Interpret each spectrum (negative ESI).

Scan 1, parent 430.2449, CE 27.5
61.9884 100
Tentative composition C21H36NO8-.

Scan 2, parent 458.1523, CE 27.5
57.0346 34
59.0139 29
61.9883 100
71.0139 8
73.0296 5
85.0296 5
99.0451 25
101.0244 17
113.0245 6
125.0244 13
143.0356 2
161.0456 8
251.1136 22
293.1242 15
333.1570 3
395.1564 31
Tentative composition C16H28NO14-.
Fragment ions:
- 57.0346 C3H5O-
- 59.0139 C2H3O2-
- 71.0139 C3H3O2-
- 73.0296 C3H5O2-
- 85.0296 C4H5O2-
- 99.0451 C5H7O2-
- 101.0244 C4H5O3-
- 113.0245 C5H5O3-
- 125.0244 C6H5O3-
- 161.0456 C6H9O5-
- 251.1136 C10H19O7-
- 293.1242 C12H21O8-

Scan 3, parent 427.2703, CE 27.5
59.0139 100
C23H39O7-; most likely C23H40O7 as [M-H]-. No structure assigned.
Fragment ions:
- 59.0139 C2H3O2-

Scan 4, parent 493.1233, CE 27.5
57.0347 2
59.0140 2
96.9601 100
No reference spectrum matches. Formula candidates: C29H21N2O4S- (score 0.21, explains 95%).

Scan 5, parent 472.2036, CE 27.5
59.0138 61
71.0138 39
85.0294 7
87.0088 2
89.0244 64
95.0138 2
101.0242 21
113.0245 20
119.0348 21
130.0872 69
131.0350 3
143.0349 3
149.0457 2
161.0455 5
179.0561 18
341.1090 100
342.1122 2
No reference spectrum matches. Formula: undetermined. Small ions: 130.0872 C6H12NO2-, 113.0245 C5H5O3-, 101.0242 C4H5O3-, 89.0244 C3H5O3-, 85.0294 C4H5O2-, 71.0138 C3H3O2-, 59.0138 C2H3O2-. Commonly read as 113.0245 (hexuronic acid or hexose fragment), 89.0244 (lactate), though other structures fit.

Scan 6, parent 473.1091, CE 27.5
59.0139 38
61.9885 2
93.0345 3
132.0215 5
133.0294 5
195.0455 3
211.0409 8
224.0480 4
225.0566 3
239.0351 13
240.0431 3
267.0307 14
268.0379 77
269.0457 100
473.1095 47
Likely Apigenin 7-O-(6''-O-acetylglucoside), CC(=O)OCC1OC(Oc2cc(O)c3c(=O)cc(-c4ccc(O)cc4)oc3c2)C(O)C(O)C1O or a close isomer (C23H22O11, [M-H]-).
Fragment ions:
- 59.0139 C2H3O2-
- 133.0294 C8H5O2-
- 268.0379 C15H8O5-•
- 269.0457 C15H9O5-
- 473.1095 C23H21O11- precursor
Possible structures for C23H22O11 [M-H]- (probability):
- CC(=O)OCC1OC(Oc2ccc(-c3cc(=O)c4c(O)cc(O)cc4o3)cc2)C(O)C(O)C1O (in silico), p=0.09
- Apigenin 7-O-(6''-O-acetylglucoside), CC(=O)OCC1OC(Oc2cc(O)c3c(=O)cc(-c4ccc(O)cc4)oc3c2)C(O)C(O)C1O, p=0.08
- none of these, p=0.83

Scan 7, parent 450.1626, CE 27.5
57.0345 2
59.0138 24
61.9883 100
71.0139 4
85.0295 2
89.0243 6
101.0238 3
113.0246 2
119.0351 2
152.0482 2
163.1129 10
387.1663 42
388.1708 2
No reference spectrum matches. Formula candidates: C18H28NO12- (score 0.75, explains 97%). Under C18H28NO12-: fragment formulas: 163.1129 C11H15O-, 89.0243 C3H5O3-, 59.0138 C2H3O2-.

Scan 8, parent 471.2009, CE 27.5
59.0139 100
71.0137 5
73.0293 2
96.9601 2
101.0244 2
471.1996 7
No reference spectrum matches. Formula: undetermined. Small ions: 71.0137 C3H3O2-, 59.0139 C2H3O2-.

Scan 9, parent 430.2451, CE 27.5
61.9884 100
Tentative composition C21H36NO8-.

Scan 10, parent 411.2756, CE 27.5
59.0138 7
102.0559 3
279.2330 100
C23H39O6-; most likely C23H40O6 as [M-H]-. No structure assigned.
Fragment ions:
- 59.0138 C2H3O2-
- 279.2330 C18H31O2-

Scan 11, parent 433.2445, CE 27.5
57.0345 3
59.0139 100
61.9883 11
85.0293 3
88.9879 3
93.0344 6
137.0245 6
Tentative composition C21H37O9-.
Fragment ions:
- 59.0139 C2H3O2-
- 93.0344 C6H5O-
- 137.0245 C7H5O3-

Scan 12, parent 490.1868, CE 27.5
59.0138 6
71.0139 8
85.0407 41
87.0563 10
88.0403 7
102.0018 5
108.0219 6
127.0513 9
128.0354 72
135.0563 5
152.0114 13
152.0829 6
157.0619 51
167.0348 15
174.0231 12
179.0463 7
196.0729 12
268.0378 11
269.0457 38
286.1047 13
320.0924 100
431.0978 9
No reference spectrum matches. Formula candidates: C20H32N3O9S- (score 0.46, explains 96%). Small ions: 157.0619 C6H9N2O3-, 152.0829 C7H10N3O-, 128.0354 C5H6NO3-, 127.0513 C5H7N2O2-, 88.0403 C3H6NO2-, 87.0563 C3H7N2O-, 85.0407 C3H5N2O-, 71.0139 C3H3O2-, 59.0138 C2H3O2-.

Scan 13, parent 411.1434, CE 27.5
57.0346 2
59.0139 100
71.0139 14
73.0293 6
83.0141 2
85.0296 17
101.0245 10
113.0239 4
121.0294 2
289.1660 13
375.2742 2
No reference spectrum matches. Formula candidates: C16H28O10P- (score 0.61, explains 88%); C17H24N4O6P- (score 0.09, explains 91%). Under C16H28O10P-: fragments: 289.1660 C14H25O6-, 113.0239 C5H5O3-, 101.0245 C4H5O3-, 85.0296 C4H5O2-, 73.0293 C3H5O2-, 71.0139 C3H3O2-, 59.0139 C2H3O2-.

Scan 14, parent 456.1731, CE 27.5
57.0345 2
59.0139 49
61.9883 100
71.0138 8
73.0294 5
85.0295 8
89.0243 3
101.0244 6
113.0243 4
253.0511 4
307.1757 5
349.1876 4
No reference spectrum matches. Formula: undetermined. Small ions: 101.0244 C4H5O3-, 85.0295 C4H5O2-, 73.0294 C3H5O2-, 71.0138 C3H3O2-, 59.0139 C2H3O2-.

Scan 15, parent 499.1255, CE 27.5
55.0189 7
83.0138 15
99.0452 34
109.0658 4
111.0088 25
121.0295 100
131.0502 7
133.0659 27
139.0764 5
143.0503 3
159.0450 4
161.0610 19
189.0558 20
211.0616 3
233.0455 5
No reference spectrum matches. Formula candidates: C25H23O11- (score 0.78, explains 98%). The first would be C25H24O11 as [M-H]-. Under C25H23O11-: main product ions: 233.0455 C12H9O5-, 189.0558 C11H9O3-, 161.0610 C10H9O2-, 139.0764 C8H11O2-, 133.0659 C9H9O-, 131.0502 C9H7O-, 121.0295 C7H5O2-, 111.0088 C5H3O3-, 109.0658 C7H9O-, 99.0452 C5H7O2-, 83.0138 C4H3O2-, 55.0189 C3H3O-.

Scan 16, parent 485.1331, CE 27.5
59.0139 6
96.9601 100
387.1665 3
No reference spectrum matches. Formula candidates: C18H29O13S- (score 0.23, explains 95%). Small ions: 59.0139 C2H3O2-.

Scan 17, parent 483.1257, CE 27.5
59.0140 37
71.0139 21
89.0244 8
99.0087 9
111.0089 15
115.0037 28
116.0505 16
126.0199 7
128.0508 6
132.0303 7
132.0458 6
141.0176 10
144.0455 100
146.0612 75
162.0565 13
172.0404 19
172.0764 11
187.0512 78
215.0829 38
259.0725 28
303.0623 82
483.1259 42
[M-H]- of C20H24N2O12; a weak lead is O=C(O)CC(NC(=O)CC1(OC2OC(CO)C(O)C(O)C2O)C(=O)Nc2ccccc21)C(=O)O or something close to it.
Fragment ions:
- 59.0140 C2H3O2-
- 71.0139 C3H3O2-
- 89.0244 C3H5O3-
- 99.0087 C4H3O3-
- 111.0089 C5H3O3-
- 115.0037 C4H3O4-
- 116.0505 C8H6N-
- 126.0199 C5H4NO3-
- 128.0508 C9H6N-
- 132.0303 C4H6NO4-
- 132.0458 C8H6NO-
- 144.0455 C9H6NO-
- 146.0612 C9H8NO-
- 162.0565 C9H8NO2-
- 172.0404 C10H6NO2-
- 172.0764 C11H10NO-
- 187.0512 C10H7N2O2-
- 215.0829 C12H11N2O2-
- 259.0725 C13H11N2O4-
- 303.0623 C14H11N2O6-
- 483.1259 C20H23N2O12- precursor
Possible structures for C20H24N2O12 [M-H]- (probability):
- O=C(O)CC(NC(=O)CC1(OC2OC(CO)C(O)C(O)C2O)C(=O)Nc2ccccc21)C(=O)O, p=0.60
- none of these, p=0.40

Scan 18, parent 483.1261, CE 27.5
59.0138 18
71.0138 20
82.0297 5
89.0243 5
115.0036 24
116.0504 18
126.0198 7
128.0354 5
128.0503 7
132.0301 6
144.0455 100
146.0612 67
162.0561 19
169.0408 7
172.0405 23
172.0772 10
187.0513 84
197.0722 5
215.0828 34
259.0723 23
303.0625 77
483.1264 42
[M-H]- of C20H24N2O12; a weak lead is O=C(O)CC(NC(=O)CC1(OC2OC(CO)C(O)C(O)C2O)C(=O)Nc2ccccc21)C(=O)O or something close to it. Class: Carboxylic acids and derivatives.
Fragment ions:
- 59.0138 C2H3O2-
- 71.0138 C3H3O2-
- 82.0297 C4H4NO-
- 89.0243 C3H5O3-
- 115.0036 C4H3O4-
- 116.0504 C8H6N-
- 126.0198 C5H4NO3-
- 128.0354 C5H6NO3-
- 128.0503 C9H6N-
- 132.0301 C4H6NO4-
- 144.0455 C9H6NO-
- 146.0612 C9H8NO-
- 162.0561 C9H8NO2-
- 172.0405 C10H6NO2-
- 172.0772 C11H10NO-
- 187.0513 C10H7N2O2-
- 197.0722 C12H9N2O-
- 215.0828 C12H11N2O2-
- 259.0723 C13H11N2O4-
- 303.0625 C14H11N2O6-
- 483.1264 C20H23N2O12- precursor
Possible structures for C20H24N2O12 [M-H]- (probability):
- O=C(O)CC(NC(=O)CC1(OC2OC(CO)C(O)C(O)C2O)C(=O)Nc2ccccc21)C(=O)O, p=0.60
- none of these, p=0.40

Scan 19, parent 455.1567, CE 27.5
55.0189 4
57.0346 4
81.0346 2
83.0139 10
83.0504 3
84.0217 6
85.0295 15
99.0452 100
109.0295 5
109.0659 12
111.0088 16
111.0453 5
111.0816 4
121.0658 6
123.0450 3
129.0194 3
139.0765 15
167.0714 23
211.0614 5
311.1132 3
C21H27O11-; most likely C21H28O11 as [M-H]-. No structure assigned.
Fragment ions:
- 83.0139 C4H3O2-
- 85.0295 C4H5O2-
- 99.0452 C5H7O2-
- 109.0295 C6H5O2-
- 109.0659 C7H9O-
- 111.0088 C5H3O3-
- 111.0453 C6H7O2-
- 121.0658 C8H9O-
- 139.0765 C8H11O2-
- 167.0714 C9H11O3-
- 211.0614 C10H11O5-

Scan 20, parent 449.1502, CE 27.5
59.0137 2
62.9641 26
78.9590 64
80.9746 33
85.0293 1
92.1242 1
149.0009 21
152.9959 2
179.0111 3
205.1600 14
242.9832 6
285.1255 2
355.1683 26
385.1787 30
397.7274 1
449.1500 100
C19H31O8P2-; most likely C19H32O8P2 as [M-H]-. No structure assigned.
Fragment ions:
- 78.9590 O3P-
- 80.9746 H2O3P-
- 149.0009 C4H6O4P-
- 179.0111 C5H8O5P-
- 205.1600 C14H21O-
- 242.9832 C5H9O7P2-
- 355.1683 C18H28O5P-
- 449.1500 C19H31O8P2- precursor

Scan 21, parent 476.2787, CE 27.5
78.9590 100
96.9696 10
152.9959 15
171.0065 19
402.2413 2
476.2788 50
Likely GP-NAE 18:2, CCCCCC=CCC=CCCCCCCCC(=O)NCCOP(=O)(O)OCC(O)CO or a close isomer (C23H44NO7P, [M-H]-).
Fragment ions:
- 78.9590 O3P-
- 96.9696 H2O4P-
- 152.9959 C3H6O5P-
- 171.0065 C3H8O6P-
- 476.2788 C23H43NO7P- precursor
Possible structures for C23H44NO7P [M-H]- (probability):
- GP-NAE 18:2, CCCCCC=CCC=CCCCCCCCC(=O)NCCOP(=O)(O)OCC(O)CO, p=0.78
- none of these, p=0.22

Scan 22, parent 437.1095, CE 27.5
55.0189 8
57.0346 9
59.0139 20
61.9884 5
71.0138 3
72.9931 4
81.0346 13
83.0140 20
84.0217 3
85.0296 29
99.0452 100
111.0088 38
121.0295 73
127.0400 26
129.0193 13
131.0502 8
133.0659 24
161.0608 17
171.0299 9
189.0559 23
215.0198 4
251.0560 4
C20H21O11-; most likely C20H22O11 as [M-H]-. No structure assigned.
Fragment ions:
- 55.0189 C3H3O-
- 57.0346 C3H5O-
- 59.0139 C2H3O2-
- 72.9931 C2HO3-
- 81.0346 C5H5O-
- 83.0140 C4H3O2-
- 85.0296 C4H5O2-
- 99.0452 C5H7O2-
- 111.0088 C5H3O3-
- 121.0295 C7H5O2-
- 127.0400 C6H7O3-
- 129.0193 C5H5O4-
- 131.0502 C9H7O-
- 133.0659 C9H9O-
- 161.0608 C10H9O2-
- 171.0299 C7H7O5-
- 189.0559 C11H9O3-
- 215.0198 C8H7O7-
- 251.0560 C12H11O6-

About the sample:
Source given for the study: Glycine max
Acquired on: Q Exactive
Title: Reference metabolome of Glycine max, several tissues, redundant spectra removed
